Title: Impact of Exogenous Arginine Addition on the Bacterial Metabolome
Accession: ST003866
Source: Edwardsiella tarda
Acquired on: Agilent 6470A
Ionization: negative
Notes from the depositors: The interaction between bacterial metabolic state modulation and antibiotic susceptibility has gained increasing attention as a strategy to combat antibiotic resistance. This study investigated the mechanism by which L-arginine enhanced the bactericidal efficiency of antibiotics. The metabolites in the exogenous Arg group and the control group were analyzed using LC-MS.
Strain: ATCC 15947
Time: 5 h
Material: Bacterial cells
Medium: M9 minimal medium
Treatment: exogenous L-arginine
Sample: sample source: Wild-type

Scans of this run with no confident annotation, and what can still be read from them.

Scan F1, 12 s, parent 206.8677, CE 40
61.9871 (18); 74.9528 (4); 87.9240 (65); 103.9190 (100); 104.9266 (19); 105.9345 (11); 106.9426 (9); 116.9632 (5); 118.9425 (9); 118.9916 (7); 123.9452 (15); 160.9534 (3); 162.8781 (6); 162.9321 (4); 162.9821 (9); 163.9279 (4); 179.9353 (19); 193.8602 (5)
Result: Likely inorganic or metal-containing ion. (p = 0.80) The spectrum may be mixed.

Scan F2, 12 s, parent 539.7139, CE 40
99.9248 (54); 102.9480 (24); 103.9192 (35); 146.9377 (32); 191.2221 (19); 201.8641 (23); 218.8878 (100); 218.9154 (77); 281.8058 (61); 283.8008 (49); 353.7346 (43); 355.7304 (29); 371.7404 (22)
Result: Likely inorganic or metal-containing ion. (p = 0.65)

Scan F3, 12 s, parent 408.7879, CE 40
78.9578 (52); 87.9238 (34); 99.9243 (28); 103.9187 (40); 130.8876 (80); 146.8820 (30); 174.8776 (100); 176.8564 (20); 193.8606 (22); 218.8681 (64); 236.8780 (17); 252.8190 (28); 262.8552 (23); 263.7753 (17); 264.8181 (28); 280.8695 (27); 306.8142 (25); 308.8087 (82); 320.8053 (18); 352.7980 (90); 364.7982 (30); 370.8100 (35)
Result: Likely inorganic or metal-containing ion. (p = 0.80) The spectrum may be mixed.

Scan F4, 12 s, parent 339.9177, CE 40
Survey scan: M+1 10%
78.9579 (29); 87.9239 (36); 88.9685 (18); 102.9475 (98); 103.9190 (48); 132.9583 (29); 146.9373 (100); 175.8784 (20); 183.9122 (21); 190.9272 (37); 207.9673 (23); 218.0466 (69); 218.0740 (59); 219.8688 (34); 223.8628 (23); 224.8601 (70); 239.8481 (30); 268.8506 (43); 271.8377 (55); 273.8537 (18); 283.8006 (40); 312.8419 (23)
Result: Likely inorganic or metal-containing ion. (p = 0.80)

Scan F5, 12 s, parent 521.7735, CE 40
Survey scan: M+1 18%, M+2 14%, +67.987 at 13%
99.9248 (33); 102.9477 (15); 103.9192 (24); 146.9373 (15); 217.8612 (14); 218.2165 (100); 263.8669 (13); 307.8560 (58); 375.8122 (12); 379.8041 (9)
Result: Likely inorganic or metal-containing ion. (p = 0.80)

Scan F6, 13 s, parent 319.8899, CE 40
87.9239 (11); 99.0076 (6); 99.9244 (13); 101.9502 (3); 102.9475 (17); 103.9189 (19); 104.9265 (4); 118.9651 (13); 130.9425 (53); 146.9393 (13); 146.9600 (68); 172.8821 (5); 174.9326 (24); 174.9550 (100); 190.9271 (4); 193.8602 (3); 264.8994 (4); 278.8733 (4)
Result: Likely inorganic or metal-containing ion. (p = 0.80) The spectrum may be mixed.

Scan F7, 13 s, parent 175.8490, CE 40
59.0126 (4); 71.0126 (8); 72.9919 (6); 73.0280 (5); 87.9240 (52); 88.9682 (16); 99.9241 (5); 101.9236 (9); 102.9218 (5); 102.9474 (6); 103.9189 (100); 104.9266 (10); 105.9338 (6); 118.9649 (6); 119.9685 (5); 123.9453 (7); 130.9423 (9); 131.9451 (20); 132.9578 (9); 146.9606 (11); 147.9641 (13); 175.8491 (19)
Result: Likely inorganic or metal-containing ion. (p = 0.80) The spectrum may be mixed.

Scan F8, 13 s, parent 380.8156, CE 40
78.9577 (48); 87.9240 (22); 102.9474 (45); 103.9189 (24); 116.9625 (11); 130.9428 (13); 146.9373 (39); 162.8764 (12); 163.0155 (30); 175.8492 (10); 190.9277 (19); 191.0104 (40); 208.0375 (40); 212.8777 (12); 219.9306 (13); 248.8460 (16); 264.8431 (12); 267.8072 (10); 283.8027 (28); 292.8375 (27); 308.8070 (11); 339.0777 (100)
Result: Likely inorganic or metal-containing ion. (p = 0.80) The spectrum may be mixed.
